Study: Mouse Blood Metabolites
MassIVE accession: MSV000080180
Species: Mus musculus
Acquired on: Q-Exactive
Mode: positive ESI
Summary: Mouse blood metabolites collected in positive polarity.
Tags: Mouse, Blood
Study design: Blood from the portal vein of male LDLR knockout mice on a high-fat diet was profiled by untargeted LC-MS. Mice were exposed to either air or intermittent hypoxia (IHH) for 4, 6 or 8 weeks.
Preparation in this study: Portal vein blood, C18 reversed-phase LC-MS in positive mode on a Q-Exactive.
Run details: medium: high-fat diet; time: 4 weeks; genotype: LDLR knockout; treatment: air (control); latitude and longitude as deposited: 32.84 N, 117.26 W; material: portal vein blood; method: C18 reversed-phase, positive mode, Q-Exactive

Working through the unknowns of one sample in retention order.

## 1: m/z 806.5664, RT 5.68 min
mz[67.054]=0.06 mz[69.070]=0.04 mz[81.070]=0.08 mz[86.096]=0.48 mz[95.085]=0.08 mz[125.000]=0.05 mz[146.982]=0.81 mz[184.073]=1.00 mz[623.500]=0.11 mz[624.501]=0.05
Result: Ion formula probably C44H82NNaO8P+. Class: Glycerophospholipids. Estimated probability 0.60.
Annotated peaks: 146.982 C2H5NaO4P+ | 95.085 C7H11+ | 86.096 C5H12N+ | 81.070 C6H9+ | 69.070 C5H9+ | 67.054 C5H7+

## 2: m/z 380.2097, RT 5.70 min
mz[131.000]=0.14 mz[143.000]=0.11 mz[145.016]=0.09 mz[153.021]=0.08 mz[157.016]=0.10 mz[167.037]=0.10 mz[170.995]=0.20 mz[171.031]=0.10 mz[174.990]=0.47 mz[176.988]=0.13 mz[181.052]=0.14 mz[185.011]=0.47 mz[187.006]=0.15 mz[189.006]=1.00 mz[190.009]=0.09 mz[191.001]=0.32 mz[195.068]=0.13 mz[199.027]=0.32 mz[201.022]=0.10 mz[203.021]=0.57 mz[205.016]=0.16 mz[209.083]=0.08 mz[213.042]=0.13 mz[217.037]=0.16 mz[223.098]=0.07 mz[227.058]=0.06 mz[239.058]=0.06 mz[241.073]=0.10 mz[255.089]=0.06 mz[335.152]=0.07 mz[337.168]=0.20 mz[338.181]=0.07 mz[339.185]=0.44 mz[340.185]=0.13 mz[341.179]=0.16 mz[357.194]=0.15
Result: Reads as metal adduct ion. A better scan would help confirm this. Estimated probability 0.85.

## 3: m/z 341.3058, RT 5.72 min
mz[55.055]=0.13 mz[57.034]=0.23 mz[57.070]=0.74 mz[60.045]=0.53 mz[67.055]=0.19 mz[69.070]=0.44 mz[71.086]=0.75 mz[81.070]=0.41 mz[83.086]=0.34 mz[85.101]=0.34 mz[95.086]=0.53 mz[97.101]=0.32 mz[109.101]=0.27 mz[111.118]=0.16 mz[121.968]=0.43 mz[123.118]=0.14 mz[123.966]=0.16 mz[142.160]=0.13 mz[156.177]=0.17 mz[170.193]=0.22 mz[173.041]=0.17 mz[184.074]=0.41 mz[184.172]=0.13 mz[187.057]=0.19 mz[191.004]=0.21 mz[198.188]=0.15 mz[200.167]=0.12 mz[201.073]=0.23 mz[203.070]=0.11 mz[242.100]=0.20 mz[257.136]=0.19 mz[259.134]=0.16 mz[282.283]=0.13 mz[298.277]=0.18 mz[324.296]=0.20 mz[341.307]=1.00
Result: By mass alone: 109.101 C8H13+, 97.101 C7H13+, 95.086 C7H11+, 85.101 C6H13+, 83.086 C6H11+, 81.070 C6H9+, 71.086 C5H11+, 69.070 C5H9+, 67.055 C5H7+, 60.045 C2H6NO+, 57.070 C4H9+, 57.034 C3H5O+, 55.055 C4H7+. No formula scored well. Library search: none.

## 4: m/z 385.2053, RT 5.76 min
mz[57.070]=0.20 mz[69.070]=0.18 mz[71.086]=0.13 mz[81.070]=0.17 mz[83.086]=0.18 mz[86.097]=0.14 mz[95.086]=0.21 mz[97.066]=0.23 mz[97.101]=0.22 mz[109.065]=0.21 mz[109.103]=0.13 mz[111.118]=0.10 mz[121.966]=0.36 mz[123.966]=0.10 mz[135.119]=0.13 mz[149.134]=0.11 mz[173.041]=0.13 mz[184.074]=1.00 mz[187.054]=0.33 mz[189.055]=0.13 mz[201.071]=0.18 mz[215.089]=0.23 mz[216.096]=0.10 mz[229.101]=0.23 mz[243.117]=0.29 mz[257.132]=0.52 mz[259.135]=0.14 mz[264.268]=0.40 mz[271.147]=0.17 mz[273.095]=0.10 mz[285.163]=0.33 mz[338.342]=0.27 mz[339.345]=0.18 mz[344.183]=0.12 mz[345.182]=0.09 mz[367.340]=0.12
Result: By mass alone: 97.101 C7H13+, 97.066 C6H9O+, 95.086 C7H11+, 86.097 C5H12N+, 83.086 C6H11+, 81.070 C6H9+, 71.086 C5H11+, 69.070 C5H9+, 57.070 C4H9+. No formula scored well. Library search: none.

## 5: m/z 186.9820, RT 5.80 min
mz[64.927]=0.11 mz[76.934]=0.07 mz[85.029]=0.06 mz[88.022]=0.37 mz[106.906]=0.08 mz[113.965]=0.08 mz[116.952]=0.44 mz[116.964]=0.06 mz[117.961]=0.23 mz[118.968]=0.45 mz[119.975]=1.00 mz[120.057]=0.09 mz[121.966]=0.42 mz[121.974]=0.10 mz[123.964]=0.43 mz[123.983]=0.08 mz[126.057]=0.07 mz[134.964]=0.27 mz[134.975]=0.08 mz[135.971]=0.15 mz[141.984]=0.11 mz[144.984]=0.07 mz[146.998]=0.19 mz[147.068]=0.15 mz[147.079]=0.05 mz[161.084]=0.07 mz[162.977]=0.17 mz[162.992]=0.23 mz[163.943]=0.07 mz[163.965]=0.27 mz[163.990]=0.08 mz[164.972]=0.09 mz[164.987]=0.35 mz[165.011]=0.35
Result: Reads as inorganic or metal-containing ion. Estimated probability 0.80.

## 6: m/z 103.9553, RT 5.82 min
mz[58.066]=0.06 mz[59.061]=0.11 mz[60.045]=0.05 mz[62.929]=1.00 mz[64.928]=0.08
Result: No formula scored well. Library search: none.

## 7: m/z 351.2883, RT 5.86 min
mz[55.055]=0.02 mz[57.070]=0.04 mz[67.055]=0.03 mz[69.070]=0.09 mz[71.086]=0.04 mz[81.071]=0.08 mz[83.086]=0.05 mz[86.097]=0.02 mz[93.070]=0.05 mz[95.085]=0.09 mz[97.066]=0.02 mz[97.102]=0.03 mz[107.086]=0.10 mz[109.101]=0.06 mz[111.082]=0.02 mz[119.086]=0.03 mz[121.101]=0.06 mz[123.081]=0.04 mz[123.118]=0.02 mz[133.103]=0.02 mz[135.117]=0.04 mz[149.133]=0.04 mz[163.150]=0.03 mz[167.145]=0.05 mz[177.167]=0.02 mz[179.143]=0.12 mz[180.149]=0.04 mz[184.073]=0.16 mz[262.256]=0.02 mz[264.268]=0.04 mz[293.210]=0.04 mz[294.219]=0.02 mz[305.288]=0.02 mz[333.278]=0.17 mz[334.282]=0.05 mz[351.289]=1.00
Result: Precursor loses H2O to 333.278. By mass alone: 149.133 C11H17+, 135.117 C10H15+, 121.101 C9H13+, 119.086 C9H11+, 109.101 C8H13+, 107.086 C8H11+, 97.102 C7H13+, 97.066 C6H9O+, 95.085 C7H11+, 93.070 C7H9+, 86.097 C5H12N+, 83.086 C6H11+, 81.071 C6H9+, 71.086 C5H11+, 69.070 C5H9+, 67.055 C5H7+, 57.070 C4H9+, 55.055 C4H7+. No formula scored well. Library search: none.

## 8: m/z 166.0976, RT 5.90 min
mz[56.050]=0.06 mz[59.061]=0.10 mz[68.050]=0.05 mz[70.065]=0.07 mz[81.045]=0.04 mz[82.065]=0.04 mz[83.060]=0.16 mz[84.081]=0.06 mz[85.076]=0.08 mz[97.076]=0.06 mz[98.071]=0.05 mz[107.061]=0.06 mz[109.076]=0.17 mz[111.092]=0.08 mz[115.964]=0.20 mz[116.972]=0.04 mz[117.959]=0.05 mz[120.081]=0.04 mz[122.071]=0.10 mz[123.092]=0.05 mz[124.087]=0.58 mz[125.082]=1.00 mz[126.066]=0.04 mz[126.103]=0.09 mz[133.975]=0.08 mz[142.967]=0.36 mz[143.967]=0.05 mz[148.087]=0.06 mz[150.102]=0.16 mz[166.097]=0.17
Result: Likely formula C8H11N3O ([M+H]+, ion C8H12N3O+).

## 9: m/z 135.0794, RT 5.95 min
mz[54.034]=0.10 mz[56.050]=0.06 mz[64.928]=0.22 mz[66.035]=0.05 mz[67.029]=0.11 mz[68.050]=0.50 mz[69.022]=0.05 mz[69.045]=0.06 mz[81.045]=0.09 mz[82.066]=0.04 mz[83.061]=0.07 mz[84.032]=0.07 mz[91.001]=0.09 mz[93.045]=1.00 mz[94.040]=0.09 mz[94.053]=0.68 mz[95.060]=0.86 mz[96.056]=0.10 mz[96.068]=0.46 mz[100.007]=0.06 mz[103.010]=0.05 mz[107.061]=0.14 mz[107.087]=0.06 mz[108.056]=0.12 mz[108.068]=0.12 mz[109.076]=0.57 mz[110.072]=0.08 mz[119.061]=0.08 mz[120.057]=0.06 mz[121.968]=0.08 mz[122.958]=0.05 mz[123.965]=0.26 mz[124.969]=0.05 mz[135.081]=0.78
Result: Precursor loses HCN to 108.068. By mass alone: 119.061 C7H7N2+, 107.061 C6H7N2+, 95.060 C5H7N2+, 93.045 C5H5N2+, 83.061 C4H7N2+, 81.045 C4H5N2+, 69.045 C3H5N2+, 68.050 C4H6N+, 67.029 C3H3N2+, 56.050 C3H6N+. No formula scored well. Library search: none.

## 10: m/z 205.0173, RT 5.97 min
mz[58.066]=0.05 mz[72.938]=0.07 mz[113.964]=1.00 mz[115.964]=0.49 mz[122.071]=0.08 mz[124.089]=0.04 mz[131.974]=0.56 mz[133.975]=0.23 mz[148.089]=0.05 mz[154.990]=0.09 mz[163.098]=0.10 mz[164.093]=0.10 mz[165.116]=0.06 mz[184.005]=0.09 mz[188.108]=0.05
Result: Probably not a sample metabolite as such: iron adduct ion, FeC7H9N4+. Estimated probability 0.77.

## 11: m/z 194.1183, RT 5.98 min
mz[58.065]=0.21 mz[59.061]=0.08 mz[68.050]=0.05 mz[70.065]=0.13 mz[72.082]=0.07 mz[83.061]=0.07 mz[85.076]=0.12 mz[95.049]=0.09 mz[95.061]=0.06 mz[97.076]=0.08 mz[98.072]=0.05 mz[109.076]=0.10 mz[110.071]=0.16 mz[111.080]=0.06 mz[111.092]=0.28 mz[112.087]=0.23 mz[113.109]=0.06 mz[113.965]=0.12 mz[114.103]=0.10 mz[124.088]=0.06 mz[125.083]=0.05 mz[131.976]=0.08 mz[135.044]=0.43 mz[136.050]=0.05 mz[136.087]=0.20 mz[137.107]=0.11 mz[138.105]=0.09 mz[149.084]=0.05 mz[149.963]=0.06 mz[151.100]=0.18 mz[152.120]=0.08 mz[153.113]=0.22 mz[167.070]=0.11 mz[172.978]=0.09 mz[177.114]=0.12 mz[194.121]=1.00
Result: Precursor loses C3H9N to 135.044. By mass alone: 85.076 C4H9N2+, 72.082 C4H10N+, 70.065 C4H8N+, 68.050 C4H6N+, 59.061 C2H7N2+, 58.065 C3H8N+. Commonly read as 70.065 (proline immonium), though other structures fit. No formula scored well. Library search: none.

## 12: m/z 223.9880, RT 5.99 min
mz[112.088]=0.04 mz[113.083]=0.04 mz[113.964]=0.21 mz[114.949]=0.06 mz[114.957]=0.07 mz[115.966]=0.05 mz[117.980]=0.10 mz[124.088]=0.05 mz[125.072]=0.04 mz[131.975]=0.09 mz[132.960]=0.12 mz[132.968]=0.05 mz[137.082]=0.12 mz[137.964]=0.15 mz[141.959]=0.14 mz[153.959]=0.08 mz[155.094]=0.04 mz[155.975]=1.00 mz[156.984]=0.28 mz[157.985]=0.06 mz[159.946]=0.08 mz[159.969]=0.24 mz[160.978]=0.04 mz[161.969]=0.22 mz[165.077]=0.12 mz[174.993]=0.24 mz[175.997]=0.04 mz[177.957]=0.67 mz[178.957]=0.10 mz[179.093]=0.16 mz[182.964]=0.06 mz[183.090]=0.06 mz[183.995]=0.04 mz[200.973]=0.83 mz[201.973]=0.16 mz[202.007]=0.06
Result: Reads as inorganic or metal-containing ion. Estimated probability 0.80.

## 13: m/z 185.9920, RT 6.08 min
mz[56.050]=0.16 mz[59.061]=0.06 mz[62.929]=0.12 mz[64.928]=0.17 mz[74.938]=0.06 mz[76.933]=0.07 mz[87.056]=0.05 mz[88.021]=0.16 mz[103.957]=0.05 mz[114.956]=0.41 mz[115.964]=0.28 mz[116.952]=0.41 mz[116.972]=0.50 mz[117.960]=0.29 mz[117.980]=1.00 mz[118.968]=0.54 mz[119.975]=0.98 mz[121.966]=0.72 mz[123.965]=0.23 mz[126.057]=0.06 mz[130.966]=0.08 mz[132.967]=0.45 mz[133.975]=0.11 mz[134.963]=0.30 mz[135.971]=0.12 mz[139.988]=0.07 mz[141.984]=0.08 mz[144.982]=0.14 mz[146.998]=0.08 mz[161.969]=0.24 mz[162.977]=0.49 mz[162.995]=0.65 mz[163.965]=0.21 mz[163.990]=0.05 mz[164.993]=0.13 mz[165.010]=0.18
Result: Reads as inorganic or metal-containing ion. Estimated probability 0.80.

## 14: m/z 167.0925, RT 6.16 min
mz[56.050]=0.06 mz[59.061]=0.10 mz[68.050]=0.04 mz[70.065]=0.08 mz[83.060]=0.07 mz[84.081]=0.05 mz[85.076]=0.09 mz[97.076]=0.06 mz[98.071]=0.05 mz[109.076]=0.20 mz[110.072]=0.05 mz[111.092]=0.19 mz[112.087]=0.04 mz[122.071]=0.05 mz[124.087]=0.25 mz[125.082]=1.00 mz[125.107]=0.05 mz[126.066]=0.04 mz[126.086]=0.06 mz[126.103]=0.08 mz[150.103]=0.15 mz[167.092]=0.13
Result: Likely formula C7H10N4O ([M+H]+, ion C7H11N4O+). Class: Organonitrogen compounds. Estimated probability 0.89.
Structure candidates for C7H10N4O [M+H]+, most likely first: CC(=O)Nc1nc(C)nc(C)n1 (in silico): 0.09 | CC(=O)Nc1nnc(C)c(C)n1 (in silico): 0.05 | N-(4-amino-2-methylpyrimidin-5-yl)acetamide, CC(=O)Nc1cnc(C)nc1N: 0.04 | none of these: 0.82
Annotated peaks: 167.092 C7H11N4O+ (precursor) | 126.066 C5H8N3O+ loss of C2H3N | 125.082 C5H9N4+ loss of C2H2O | 124.087 C6H10N3+ loss of HNCO | 122.071 C6H8N3+ loss of CH3NO | 112.087 C5H10N3+ loss of C2HNO | 111.092 C6H11N2+ loss of CN2O | 110.072 C5H8N3+ loss of C2H3NO | 109.076 C6H9N2+ loss of CH2N2O | 98.071 C4H8N3+ loss of C3H3NO | 97.076 C5H9N2+ loss of C2H2N2O | 85.076 C4H9N2+ loss of C3H2N2O | 84.081 C5H10N+ loss of C2HN3O | 83.060 C4H7N2+ loss of C3H4N2O | 70.065 C4H8N+ loss of C3H3N3O | 68.050 C4H6N+ loss of C3H5N3O | 59.061 C2H7N2+ | 56.050 C3H6N+

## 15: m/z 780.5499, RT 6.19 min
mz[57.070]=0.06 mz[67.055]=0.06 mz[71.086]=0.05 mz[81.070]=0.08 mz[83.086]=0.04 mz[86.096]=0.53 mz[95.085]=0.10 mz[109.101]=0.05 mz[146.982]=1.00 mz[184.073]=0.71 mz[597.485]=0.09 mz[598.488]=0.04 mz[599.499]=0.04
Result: Ion formula probably C44H79NO8P+. Class: Glycerophospholipids. Estimated probability 0.69.
Annotated peaks: 184.073 C5H15NO4P+ | 109.101 C8H13+ | 95.085 C7H11+ | 86.096 C5H12N+ | 83.086 C6H11+ | 81.070 C6H9+ | 71.086 C5H11+ | 67.055 C5H7+ | 57.070 C4H9+

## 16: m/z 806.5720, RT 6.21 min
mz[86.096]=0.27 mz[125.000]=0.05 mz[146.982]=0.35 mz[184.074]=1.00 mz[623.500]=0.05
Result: Ion formula probably C44H82NNaO8P+. Class: Glycerophospholipids. Estimated probability 0.60.
Annotated peaks: 146.982 C2H5NaO4P+ | 86.096 C5H12N+
